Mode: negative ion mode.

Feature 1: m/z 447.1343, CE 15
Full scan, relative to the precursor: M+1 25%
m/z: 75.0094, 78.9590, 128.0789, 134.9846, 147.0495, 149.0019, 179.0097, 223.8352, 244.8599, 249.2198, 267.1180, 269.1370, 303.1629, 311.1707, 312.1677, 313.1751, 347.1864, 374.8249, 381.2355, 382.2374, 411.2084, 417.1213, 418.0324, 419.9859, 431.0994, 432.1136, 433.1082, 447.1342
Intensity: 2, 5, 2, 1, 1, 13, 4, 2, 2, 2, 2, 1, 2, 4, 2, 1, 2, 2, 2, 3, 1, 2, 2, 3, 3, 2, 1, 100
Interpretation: Precursor loses CH2O to 417.1213. Retention 518 s.

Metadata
Acquired on: Waters SYNAPT G2-S
